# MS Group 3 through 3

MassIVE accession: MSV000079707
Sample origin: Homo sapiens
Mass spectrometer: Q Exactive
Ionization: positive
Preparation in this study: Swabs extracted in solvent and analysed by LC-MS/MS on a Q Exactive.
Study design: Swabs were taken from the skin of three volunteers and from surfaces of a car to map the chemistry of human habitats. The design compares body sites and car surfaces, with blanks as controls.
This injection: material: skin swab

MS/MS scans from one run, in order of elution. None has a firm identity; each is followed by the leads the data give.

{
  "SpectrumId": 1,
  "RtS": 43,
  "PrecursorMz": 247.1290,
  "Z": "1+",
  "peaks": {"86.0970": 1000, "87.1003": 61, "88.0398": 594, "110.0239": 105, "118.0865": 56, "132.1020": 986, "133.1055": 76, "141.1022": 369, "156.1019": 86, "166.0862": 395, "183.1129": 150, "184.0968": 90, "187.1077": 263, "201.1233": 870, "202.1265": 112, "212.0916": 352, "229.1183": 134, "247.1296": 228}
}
Likely formula C10H18N2O5 ([M+H]+, ion C10H19N2O5+). Class: Carboxylic acids and derivatives.
Candidates for C10H18N2O5 [M+H]+, with the chance of each: aspartylleucine, CC(C)CC(NC(=O)C(N)CC(=O)O)C(=O)O 30% | Asp-Ile, CCC(C)C(NC(=O)C(N)CC(=O)O)C(=O)O 23% | not listed 47%
Annotated peaks: 86.0970 = C5H12N+ | 88.0398 = C3H6NO2+ | 110.0239 = C5H4NO2+ | 118.0865 = C5H12NO2+ | 132.1020 = C6H14NO2+ | 141.1022 = C7H13N2O+ | 156.1019 = C8H14NO2+ (loss of C2H5NO3) | 166.0862 = C9H12NO2+ (loss of CH7NO3) | 183.1129 = C9H15N2O2+ (loss of CH2O2 + H2O) | 184.0968 = C9H14NO3+ (loss of CH5NO2) | 187.1077 = C8H15N2O3+ (loss of C2H4O2) | 201.1233 = C9H17N2O3+ (loss of CH2O2) | 212.0916 = C10H14NO4+ (loss of H2O + NH3) | 229.1183 = C10H17N2O4+ (loss of H2O) | 247.1296 = precursor

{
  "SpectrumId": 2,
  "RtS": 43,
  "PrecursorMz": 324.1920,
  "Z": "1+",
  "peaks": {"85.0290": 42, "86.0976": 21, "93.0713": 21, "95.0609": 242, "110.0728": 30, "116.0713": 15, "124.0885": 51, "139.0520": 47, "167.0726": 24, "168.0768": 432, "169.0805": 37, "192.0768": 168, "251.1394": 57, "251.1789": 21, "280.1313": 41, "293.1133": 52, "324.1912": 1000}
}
Ion formula probably C16H26N3O4+.
Annotated peaks: 85.0290 = C4H5O2+ | 95.0609 = C5H7N2+ | 168.0768 = C7H10N3O2+ | 192.0768 = C9H10N3O2+ | 251.1394 = C13H19N2O3+ (loss of C3H7NO) | 324.1912 = precursor

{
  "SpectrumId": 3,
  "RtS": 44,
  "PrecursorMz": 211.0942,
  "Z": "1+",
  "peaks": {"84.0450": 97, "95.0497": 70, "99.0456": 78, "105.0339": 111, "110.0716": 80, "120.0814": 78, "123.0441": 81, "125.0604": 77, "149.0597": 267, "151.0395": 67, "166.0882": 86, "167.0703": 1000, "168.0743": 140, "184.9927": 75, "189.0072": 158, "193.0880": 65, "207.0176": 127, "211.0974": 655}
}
Small ions: 120.0814 C8H10N+.

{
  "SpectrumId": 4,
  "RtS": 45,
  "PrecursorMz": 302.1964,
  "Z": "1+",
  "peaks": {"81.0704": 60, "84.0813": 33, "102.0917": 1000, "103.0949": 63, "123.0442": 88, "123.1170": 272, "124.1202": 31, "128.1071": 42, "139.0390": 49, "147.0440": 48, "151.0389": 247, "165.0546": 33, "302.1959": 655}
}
Likely CC1(C)CC(OC(=O)CCC(=O)O)CC(C)(C)N1CCO (C15H27NO5, [M+H]+).
Candidates for C15H27NO5 [M+H]+, with the chance of each: CC1(C)CC(OC(=O)CCC(=O)O)CC(C)(C)N1CCO 71% | not listed 29%
Annotated peaks: 81.0704 = C6H9+ | 102.0917 = C5H12NO+ | 123.0442 = C7H7O2+ | 123.1170 = C9H15+ | 128.1071 = C7H14NO+ | 139.0390 = C7H7O3+ | 147.0440 = C9H7O2+ | 151.0389 = C8H7O3+ | 302.1959 = precursor

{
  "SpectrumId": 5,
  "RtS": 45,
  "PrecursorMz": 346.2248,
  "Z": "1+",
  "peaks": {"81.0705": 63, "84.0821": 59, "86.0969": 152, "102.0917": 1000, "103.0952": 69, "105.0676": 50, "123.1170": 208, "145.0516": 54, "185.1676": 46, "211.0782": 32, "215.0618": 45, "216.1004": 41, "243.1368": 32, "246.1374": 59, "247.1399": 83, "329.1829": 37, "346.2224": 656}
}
Small ions: 123.1170 C9H15+, 102.0917 C5H12NO+, 86.0969 C5H12N+, 81.0705 C6H9+. Commonly read as 86.0969 (leucine or isoleucine immonium), though other structures fit.

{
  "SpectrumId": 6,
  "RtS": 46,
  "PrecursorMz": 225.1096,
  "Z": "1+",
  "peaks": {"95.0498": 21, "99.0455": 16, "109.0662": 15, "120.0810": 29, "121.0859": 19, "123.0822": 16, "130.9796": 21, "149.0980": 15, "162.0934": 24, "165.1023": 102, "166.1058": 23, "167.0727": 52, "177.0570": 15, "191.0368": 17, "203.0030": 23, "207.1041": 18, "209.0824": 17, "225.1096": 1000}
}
Small ions: 165.1023 C9H13N2O+, 120.0810 C8H10N+. Commonly read as 120.0810 (phenylalanine immonium), though other structures fit.

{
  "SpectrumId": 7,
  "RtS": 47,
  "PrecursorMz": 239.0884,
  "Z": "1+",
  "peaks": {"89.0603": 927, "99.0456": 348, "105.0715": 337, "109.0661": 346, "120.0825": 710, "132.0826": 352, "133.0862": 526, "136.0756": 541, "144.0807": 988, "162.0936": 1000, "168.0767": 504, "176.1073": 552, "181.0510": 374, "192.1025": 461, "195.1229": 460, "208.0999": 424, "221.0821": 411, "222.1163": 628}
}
Small ions: 168.0767 C7H10N3O2+, 144.0807 C10H10N+, 136.0756 C8H10NO+, 133.0862 C6H13O3+, 89.0603 C4H9O2+. Commonly read as 136.0756 (tyrosine immonium), 133.0862 (polyethylene glycol unit), 89.0603 (polyethylene glycol unit), though other structures fit.

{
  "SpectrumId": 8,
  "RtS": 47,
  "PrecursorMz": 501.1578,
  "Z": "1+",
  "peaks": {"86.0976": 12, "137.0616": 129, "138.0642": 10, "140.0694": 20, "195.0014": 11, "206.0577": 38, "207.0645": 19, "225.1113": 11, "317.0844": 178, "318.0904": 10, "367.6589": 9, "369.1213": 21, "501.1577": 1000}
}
Tentatively Kelampayoside A, COc1cc(OC2OC(COC3OCC(O)(CO)C3O)C(O)C(O)C2O)cc(OC)c1OC or a related isomer (C20H30O13, [M+Na]+). This scan alone may not settle the call.
Candidates for C20H30O13 [M+Na]+, with the chance of each: Kelampayoside A, COc1cc(OC2OC(COC3OCC(O)(CO)C3O)C(O)C(O)C2O)cc(OC)c1OC 13% | COc1cc(OC2OC(COC3OCC(O)C(O)C3O)C(O)C(O)C2O)cc(OC)c1OC 4% | not listed 83%
Annotated peaks: 206.0577 = C11H10O4+• | 207.0645 = C11H11O4+ | 225.1113 = C12H17O4+ | 317.0844 = C11H18NaO9+ | 501.1577 = precursor

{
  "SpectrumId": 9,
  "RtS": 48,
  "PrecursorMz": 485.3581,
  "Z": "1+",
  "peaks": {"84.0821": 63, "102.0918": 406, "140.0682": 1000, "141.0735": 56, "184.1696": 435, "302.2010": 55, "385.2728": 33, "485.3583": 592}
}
Ion formula probably C26H49N2O6+. This scan alone may not settle the call.

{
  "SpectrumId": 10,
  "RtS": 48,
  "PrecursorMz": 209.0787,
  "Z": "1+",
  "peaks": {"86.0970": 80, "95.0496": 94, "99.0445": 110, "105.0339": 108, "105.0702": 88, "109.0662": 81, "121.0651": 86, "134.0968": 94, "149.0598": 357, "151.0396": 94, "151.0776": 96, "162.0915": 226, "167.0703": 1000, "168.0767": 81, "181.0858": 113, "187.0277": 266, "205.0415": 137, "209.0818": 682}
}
Small ions: 168.0767 C7H10N3O2+, 99.0445 C5H7O2+, 95.0496 C6H7O+.

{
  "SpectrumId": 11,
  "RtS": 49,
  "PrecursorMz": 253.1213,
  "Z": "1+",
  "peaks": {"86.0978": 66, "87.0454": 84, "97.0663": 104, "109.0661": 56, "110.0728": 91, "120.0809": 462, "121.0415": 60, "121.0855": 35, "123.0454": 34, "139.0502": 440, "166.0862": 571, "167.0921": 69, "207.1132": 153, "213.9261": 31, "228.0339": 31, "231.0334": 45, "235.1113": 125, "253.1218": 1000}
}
Neutral losses: H2O to 235.1113. Small ions: 120.0809 C8H10N+. Commonly read as 120.0809 (phenylalanine immonium), though other structures fit. Tentative formulas, best first: C9H21N2O4S+ (score 0.08, explains 47%).

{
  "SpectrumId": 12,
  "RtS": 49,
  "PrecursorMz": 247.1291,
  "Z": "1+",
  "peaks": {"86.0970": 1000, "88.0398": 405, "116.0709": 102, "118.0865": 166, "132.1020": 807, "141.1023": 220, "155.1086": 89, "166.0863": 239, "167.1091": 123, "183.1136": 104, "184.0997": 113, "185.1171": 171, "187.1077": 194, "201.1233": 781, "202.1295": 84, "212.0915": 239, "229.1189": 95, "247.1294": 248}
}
Likely formula C10H18N2O5 ([M+H]+, ion C10H19N2O5+).
Candidates for C10H18N2O5 [M+H]+, with the chance of each: aspartylleucine, CC(C)CC(NC(=O)C(N)CC(=O)O)C(=O)O 30% | Asp-Ile, CCC(C)C(NC(=O)C(N)CC(=O)O)C(=O)O 23% | not listed 47%
Annotated peaks: 86.0970 = C5H12N+ | 88.0398 = C3H6NO2+ | 116.0709 = C5H10NO2+ | 118.0865 = C5H12NO2+ | 132.1020 = C6H14NO2+ | 141.1023 = C7H13N2O+ | 166.0863 = C9H12NO2+ (loss of CH7NO3) | 183.1136 = C9H15N2O2+ (loss of CH2O2 + H2O) | 187.1077 = C8H15N2O3+ (loss of C2H4O2) | 201.1233 = C9H17N2O3+ (loss of CH2O2) | 212.0915 = C10H14NO4+ (loss of H2O + NH3) | 229.1189 = C10H17N2O4+ (loss of H2O) | 247.1294 = precursor

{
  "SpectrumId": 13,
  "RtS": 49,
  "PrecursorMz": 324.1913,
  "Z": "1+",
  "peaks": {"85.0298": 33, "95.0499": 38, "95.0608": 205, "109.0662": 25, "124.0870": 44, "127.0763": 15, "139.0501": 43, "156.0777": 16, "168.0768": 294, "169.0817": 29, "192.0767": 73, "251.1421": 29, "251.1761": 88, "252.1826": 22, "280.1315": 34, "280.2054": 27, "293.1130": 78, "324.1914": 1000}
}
Ion formula probably C16H26N3O4+.
Annotated peaks: 95.0499 = C6H7O+ | 95.0608 = C5H7N2+ | 124.0870 = C6H10N3+ | 127.0763 = C7H11O2+ | 139.0501 = C6H7N2O2+ | 156.0777 = C6H10N3O2+ | 168.0768 = C7H10N3O2+ | 192.0767 = C9H10N3O2+ | 251.1761 = C14H23N2O2+ (loss of C2H3NO2) | 324.1914 = precursor

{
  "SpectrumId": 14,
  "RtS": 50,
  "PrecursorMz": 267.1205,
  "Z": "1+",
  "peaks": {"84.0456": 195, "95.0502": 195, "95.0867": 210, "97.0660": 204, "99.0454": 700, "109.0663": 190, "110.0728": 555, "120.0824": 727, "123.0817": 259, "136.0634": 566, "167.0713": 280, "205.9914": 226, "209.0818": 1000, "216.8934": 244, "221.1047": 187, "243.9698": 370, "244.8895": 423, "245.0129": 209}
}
Not annotated.

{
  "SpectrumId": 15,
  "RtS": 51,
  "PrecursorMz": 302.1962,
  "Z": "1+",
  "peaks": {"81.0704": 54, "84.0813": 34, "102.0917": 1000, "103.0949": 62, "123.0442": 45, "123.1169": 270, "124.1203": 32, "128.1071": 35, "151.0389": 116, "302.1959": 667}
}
Likely CC1(C)CC(OC(=O)CCC(=O)O)CC(C)(C)N1CCO (C15H27NO5, [M+H]+).
Candidates for C15H27NO5 [M+H]+, with the chance of each: CC1(C)CC(OC(=O)CCC(=O)O)CC(C)(C)N1CCO 71% | not listed 29%
Annotated peaks: 81.0704 = C6H9+ | 102.0917 = C5H12NO+ | 123.0442 = C7H7O2+ | 123.1169 = C9H15+ | 151.0389 = C8H7O3+ | 302.1959 = precursor

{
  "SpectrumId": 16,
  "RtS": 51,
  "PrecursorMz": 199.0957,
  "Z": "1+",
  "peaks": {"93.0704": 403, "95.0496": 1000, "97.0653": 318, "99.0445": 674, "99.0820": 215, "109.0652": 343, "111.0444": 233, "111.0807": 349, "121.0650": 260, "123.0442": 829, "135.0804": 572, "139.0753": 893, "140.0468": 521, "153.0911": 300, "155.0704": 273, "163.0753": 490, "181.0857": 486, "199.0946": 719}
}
Neutral losses: H2O to 181.0857, 2 H2O to 163.0753, CH2O2 to 153.0911, C2H4O2 to 139.0753. Small ions: 155.0704 C8H11O3+, 123.0442 C7H7O2+, 121.0650 C8H9O+, 111.0807 C7H11O+, 111.0444 C6H7O2+, 109.0652 C7H9O+, 99.0445 C5H7O2+, 97.0653 C6H9O+, 95.0496 C6H7O+, 93.0704 C7H9+.

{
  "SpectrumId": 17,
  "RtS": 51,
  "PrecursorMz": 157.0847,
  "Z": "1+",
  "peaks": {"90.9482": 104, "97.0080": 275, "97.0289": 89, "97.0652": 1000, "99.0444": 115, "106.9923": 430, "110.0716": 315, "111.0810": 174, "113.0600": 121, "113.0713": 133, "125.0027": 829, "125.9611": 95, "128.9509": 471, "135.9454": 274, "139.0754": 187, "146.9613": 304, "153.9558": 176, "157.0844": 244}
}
Neutral losses: H2O to 139.0754. Small ions: 113.0713 C5H9N2O+, 113.0600 C6H9O2+, 111.0810 C7H11O+, 99.0444 C5H7O2+, 97.0652 C6H9O+, 97.0289 C5H5O2+.

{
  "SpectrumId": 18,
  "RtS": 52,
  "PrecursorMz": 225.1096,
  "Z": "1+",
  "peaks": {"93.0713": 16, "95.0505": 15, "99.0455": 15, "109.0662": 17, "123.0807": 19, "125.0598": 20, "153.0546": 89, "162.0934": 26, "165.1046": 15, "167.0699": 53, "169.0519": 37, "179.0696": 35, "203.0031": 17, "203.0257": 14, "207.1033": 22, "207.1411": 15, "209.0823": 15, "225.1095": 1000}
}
Likely formula C10H18O4 ([M+Na]+, ion C10H18NaO4+).

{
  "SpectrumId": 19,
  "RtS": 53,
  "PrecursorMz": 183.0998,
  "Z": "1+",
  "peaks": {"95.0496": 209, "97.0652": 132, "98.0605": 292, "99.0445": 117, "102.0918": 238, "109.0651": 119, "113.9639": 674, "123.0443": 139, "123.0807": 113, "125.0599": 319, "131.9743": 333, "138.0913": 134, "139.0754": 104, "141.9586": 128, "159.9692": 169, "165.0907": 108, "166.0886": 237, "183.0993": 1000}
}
Small ions: 138.0913 C8H12NO+, 125.0599 C7H9O2+, 123.0443 C7H7O2+, 109.0651 C7H9O+, 102.0918 C5H12NO+.

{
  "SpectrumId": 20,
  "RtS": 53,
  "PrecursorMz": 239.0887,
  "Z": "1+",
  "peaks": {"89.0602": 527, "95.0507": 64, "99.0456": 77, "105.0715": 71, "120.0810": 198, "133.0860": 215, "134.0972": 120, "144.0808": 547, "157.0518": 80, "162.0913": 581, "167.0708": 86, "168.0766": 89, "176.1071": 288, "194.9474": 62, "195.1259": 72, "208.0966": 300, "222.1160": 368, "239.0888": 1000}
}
Small ions: 168.0766 C7H10N3O2+, 167.0708 C9H11O3+, 144.0808 C10H10N+, 133.0860 C6H13O3+, 120.0810 C8H10N+, 89.0602 C4H9O2+. Commonly read as 133.0860 (polyethylene glycol unit), 120.0810 (phenylalanine immonium), 89.0602 (polyethylene glycol unit), though other structures fit.

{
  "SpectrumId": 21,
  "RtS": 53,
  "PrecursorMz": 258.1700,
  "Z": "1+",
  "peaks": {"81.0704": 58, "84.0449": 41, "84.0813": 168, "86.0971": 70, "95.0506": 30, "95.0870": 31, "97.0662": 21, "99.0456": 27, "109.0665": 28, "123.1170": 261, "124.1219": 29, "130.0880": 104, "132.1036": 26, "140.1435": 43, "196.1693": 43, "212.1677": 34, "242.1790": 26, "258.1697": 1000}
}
Ion formula probably C13H24NO4+.
Annotated peaks: 81.0704 = C6H9+ | 84.0449 = C4H6NO+ | 84.0813 = C5H10N+ | 86.0971 = C5H12N+ | 123.1170 = C9H15+ | 140.1435 = C9H18N+ | 196.1693 = C12H22NO+ (loss of CH2O3) | 258.1697 = precursor

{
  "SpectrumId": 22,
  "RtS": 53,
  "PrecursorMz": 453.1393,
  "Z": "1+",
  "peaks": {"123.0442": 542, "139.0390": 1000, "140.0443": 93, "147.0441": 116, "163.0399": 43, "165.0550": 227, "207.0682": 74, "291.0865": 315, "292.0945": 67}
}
Tentatively Catechin 7-O-glucopyranoside, OCC1OC(Oc2cc(O)c3c(c2)OC(c2ccc(O)c(O)c2)C(O)C3)C(O)C(O)C1O or a related isomer (C21H24O11, [M+H]+). Class: Flavonoids.
Candidates for C21H24O11 [M+H]+, with the chance of each: Catechin 7-O-glucopyranoside, OCC1OC(Oc2cc(O)c3c(c2)OC(c2ccc(O)c(O)c2)C(O)C3)C(O)C(O)C1O 50% | Catechin-5-O-glucoside, OCC1OC(Oc2cc(O)cc3c2CC(O)C(c2ccc(O)c(O)c2)O3)C(O)C(O)C1O 17% | Catechin 4'-O-glucopyranoside, OCC1OC(Oc2ccc(C3Oc4cc(O)cc(O)c4CC3O)cc2O)C(O)C(O)C1O 7% | Catechin 3'-glucoside, OCC1OC(Oc2cc(C3Oc4cc(O)cc(O)c4CC3O)ccc2O)C(O)C(O)C1O 5% | not listed 21%
Annotated peaks: 123.0442 = C7H7O2+ | 139.0390 = C7H7O3+ | 147.0441 = C9H7O2+ | 163.0399 = C9H7O3+ | 165.0550 = C9H9O3+ | 291.0865 = C15H15O6+

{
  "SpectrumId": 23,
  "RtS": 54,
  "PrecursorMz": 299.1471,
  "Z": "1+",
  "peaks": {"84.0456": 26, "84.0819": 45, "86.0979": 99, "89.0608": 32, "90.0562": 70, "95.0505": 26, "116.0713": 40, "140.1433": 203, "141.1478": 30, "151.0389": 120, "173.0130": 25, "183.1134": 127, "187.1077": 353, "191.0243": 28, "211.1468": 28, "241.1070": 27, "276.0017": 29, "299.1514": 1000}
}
Small ions: 140.1433 C9H18N+, 116.0713 C5H10NO2+.

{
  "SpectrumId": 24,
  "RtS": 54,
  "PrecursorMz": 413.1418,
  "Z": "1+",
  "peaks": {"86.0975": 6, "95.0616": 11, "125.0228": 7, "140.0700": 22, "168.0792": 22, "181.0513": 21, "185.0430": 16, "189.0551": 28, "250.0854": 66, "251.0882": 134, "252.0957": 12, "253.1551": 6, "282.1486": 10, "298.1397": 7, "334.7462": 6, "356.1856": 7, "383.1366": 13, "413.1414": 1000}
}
Likely formula C17H26O10 ([M+Na]+, ion C17H26NaO10+). This scan alone may not settle the call.
Candidates for C17H26O10 [M+Na]+, with the chance of each: COc1cc(CC(O)CO)cc(OC)c1OC1OC(CO)C(O)C(O)C1O 21% | not listed 79%
Annotated peaks: 125.0228 = C6H5O3+ | 168.0792 = C9H12O3+• | 185.0430 = C6H10NaO5+ | 189.0551 = C11H9O3+ | 251.0882 = C11H16NaO5+ | 413.1414 = precursor

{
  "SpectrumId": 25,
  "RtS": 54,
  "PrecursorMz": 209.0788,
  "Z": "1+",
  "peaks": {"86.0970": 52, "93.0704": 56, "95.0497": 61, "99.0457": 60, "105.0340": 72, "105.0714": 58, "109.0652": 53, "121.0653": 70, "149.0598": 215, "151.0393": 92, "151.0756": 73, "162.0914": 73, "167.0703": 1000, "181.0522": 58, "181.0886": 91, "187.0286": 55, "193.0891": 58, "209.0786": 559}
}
Ion formula probably C9H14NaO4+. This scan alone may not settle the call.
Annotated peaks: 93.0704 = C7H9+ | 95.0497 = C6H7O+ | 105.0340 = C7H5O+ | 109.0652 = C7H9O+ | 121.0653 = C8H9O+ (loss of CH5NaO3) | 149.0598 = C9H9O2+ (loss of H5NaO2) | 151.0756 = C9H11O2+ (loss of H3NaO2) | 167.0703 = C9H11O3+ (loss of H3NaO) | 209.0786 = precursor
